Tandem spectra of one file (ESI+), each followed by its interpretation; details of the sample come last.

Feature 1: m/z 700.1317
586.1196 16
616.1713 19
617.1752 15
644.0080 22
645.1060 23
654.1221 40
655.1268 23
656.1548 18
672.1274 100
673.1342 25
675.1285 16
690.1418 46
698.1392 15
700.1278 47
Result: Precursor loses CO to 672.1274, CH2O2 to 654.1221. Elutes at 468 s.

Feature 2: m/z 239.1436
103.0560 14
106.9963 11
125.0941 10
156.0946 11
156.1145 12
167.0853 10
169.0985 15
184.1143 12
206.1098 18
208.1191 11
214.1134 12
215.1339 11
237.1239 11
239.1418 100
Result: Composition C17H19O+; not identified further. This scan alone may not settle the call. Elutes at 562 s.

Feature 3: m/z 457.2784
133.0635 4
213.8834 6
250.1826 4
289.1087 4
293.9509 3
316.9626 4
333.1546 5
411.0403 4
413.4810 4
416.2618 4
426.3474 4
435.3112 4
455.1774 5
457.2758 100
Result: Ion formula probably C22H42NaO8+. Another ion of the same compound would help confirm this. Elutes at 561 s.

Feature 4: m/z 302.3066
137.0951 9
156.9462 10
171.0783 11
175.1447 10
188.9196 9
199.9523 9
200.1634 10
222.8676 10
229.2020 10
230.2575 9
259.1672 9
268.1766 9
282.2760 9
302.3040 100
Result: Ion formula probably C18H40NO2+. Elutes at 496 s.

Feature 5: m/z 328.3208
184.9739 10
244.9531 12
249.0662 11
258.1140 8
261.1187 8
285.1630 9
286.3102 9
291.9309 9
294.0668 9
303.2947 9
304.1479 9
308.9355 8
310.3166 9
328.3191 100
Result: Ion formula probably C20H42NO2+. This scan alone may not settle the call. Elutes at 505 s.

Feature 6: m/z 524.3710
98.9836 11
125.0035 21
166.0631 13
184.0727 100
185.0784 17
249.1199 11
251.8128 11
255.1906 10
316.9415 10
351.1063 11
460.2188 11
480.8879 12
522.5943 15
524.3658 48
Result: Ion formula probably C26H55NO7P+. Elutes at 598 s.
Fragment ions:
  m/z 98.9836 H4O4P+
  m/z 184.0727 C5H15NO4P+
  m/z 524.3658 precursor

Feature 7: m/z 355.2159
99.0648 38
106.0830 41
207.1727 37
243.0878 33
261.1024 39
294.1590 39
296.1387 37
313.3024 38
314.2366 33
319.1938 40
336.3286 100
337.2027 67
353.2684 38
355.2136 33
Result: Precursor loses H2O to 337.2027, 2 H2O to 319.1938, C3H9N to 296.1387. Small ions: 99.0648 C3H7N4+. Elutes at 580 s.

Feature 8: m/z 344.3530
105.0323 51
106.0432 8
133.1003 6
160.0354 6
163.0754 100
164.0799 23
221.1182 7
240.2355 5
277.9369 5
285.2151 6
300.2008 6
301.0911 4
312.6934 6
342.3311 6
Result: Ranked ion formulas (unconfirmed): C21H46NO2+, score 0.30. Elutes at 577 s.

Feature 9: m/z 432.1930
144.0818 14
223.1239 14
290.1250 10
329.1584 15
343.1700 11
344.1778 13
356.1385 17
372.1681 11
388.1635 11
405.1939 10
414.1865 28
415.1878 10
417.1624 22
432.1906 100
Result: Precursor loses C2H4O2 to 372.1681. Elutes at 560 s.

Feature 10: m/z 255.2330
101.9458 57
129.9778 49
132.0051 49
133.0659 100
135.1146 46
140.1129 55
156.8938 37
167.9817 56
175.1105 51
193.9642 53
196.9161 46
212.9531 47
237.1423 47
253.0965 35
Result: Ion formula probably C16H31O2+. Another ion of the same compound would help confirm this. Some main peaks are unassigned, so the spectrum may be mixed. Elutes at 567 s.

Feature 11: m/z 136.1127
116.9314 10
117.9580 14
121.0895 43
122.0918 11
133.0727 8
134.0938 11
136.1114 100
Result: Composition C9H14N+; not identified further. This scan alone may not settle the call. Elutes at 479 s.

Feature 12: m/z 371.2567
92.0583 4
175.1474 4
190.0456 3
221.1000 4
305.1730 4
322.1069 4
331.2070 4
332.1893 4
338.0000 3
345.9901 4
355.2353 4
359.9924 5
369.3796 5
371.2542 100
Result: Ion formula probably C22H36NaO3+. Another ion of the same compound would help confirm this. Elutes at 610 s.

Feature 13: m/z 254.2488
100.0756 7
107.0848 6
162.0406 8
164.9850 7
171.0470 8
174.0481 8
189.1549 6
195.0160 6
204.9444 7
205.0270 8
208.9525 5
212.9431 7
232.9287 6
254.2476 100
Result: Ion formula probably C16H32NO+. Possibly formed in the source. Elutes at 435 s.

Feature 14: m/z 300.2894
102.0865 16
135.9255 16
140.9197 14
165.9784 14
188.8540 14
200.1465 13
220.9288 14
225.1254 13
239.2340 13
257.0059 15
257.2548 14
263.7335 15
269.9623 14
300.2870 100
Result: Ion formula probably C18H38NO2+. This scan alone may not settle the call. Some main peaks are unassigned, so the spectrum may be mixed. Elutes at 447 s.

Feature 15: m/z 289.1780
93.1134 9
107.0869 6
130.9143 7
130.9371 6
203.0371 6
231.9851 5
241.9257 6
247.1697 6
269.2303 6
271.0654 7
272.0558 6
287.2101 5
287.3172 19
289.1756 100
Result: Small ions: 107.0869 C8H11+. Elutes at 564 s.

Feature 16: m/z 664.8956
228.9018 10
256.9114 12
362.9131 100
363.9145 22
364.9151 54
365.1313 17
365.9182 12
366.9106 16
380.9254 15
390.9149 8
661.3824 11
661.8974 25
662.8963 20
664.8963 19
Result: Likely inorganic or metal-containing ion. Elutes at 587 s.

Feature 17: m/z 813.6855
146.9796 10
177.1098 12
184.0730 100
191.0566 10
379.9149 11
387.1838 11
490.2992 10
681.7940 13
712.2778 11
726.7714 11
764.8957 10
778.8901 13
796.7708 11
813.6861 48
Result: Ion formula probably C47H94N2O6P+. Elutes at 591 s.

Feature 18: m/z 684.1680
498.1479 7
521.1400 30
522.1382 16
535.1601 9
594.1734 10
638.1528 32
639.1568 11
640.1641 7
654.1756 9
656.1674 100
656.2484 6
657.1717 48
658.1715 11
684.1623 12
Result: Precursor loses CO to 656.1674, CH2O2 to 638.1528. Elutes at 467 s.

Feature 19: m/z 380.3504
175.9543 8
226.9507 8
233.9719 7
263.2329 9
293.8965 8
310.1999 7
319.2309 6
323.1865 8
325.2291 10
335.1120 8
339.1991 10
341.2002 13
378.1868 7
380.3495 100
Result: Ion formula probably C22H47NNaO2+. Another ion of the same compound would help confirm this. Elutes at 605 s.

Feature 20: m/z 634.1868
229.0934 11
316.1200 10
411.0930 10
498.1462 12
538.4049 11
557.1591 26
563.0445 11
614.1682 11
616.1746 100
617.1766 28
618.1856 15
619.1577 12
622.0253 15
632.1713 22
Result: Precursor loses H2O to 616.1746. Ranked ion formulas (unconfirmed): C22H36NO20+, score 0.38. Elutes at 472 s.

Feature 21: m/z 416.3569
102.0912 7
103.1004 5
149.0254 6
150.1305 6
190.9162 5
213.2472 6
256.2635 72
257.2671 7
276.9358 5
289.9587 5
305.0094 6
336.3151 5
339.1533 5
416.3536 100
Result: Ranked ion formulas (unconfirmed): C27H46NO2+, score 0.65; C24H50NO2S+, score 0.12. Top candidate: [M+H]+ of C27H45NO2. Under C27H46NO2+: assigned ions: 256.2635 C16H34NO+, 102.0912 C5H12NO+. Elutes at 564 s.

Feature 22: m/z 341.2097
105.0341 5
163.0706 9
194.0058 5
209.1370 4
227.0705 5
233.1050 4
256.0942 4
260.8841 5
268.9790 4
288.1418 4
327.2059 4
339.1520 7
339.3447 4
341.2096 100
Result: Ion formula probably C22H29O3+. This scan alone may not settle the call. Elutes at 585 s.

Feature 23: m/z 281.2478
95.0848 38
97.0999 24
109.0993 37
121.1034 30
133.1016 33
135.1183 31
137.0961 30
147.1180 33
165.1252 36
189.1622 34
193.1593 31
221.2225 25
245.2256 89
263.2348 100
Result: Composition C18H33O2+; not identified further. This scan alone may not settle the call. Elutes at 579 s.
Fragment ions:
  m/z 95.0848 C7H11+
  m/z 97.0999 C7H13+
  m/z 109.0993 C8H13+
  m/z 133.1016 C10H13+
  m/z 135.1183 C10H15+
  m/z 137.0961 C9H13O+
  m/z 147.1180 C11H15+
  m/z 165.1252 C11H17O+
  m/z 193.1593 C13H21O+
  m/z 245.2256 C18H29+
  m/z 263.2348 C18H31O+

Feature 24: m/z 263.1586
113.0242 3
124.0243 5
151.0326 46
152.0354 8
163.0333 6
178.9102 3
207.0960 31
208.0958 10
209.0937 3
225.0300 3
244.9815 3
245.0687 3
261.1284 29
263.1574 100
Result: C15H23N2S+; most likely C15H22N2S as [M+H]+. No structure assigned. Likely class: Benzothiazoles. This scan alone may not settle the call. Elutes at 558 s.
Fragment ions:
  m/z 151.0326 C7H7N2S+
  m/z 163.0333 C8H7N2S+
  m/z 207.0960 C11H15N2S+
  m/z 263.1574 precursor
Ranked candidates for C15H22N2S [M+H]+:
  0.37 N,N-dibutyl-1,3-benzothiazol-2-amine, CCCCN(CCCC)c1nc2ccccc2s1
  0.03 N,N-bis(2-methylpropyl)-1,3-benzothiazol-2-amine, CC(C)CN(CC(C)C)c1nc2ccccc2s1
  0.60 none of these

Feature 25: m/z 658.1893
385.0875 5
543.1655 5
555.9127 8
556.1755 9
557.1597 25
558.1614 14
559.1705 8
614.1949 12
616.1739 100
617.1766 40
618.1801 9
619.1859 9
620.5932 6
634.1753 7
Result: Precursor loses C2H2O to 616.1739, CO2 to 614.1949. Elutes at 509 s.

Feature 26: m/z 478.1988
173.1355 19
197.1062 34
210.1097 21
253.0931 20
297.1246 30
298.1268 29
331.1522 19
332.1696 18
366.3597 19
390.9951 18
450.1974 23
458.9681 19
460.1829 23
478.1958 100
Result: Ion formula probably C26H28N3O6+. This scan alone may not settle the call. Elutes at 440 s.
Fragment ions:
  m/z 197.1062 C13H13N2+
  m/z 298.1268 C14H20NO6+
  m/z 331.1522 C19H23O5+
  m/z 450.1974 C25H28N3O5+
  m/z 460.1829 C26H26N3O5+
  m/z 478.1958 precursor

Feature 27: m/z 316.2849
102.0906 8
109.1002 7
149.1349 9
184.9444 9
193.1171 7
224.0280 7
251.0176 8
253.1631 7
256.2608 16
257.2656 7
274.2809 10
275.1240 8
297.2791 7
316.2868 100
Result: Ion formula probably C18H38NO3+. Elutes at 455 s.

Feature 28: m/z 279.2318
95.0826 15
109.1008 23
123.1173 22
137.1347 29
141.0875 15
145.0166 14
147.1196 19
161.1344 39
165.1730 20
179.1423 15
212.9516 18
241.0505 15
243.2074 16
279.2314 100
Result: Ion formula probably C18H31O2+. Some main peaks are unassigned, so the spectrum may be mixed. Elutes at 542 s.

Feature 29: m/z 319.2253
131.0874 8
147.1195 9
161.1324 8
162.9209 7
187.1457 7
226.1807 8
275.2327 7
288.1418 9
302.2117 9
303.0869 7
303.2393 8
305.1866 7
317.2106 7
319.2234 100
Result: Ion formula probably C20H31O3+. This scan alone may not settle the call. Elutes at 543 s.

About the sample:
Species: Streptococcus sobrinus
Instrument: maXis
This injection: material: biofilm extract
Project: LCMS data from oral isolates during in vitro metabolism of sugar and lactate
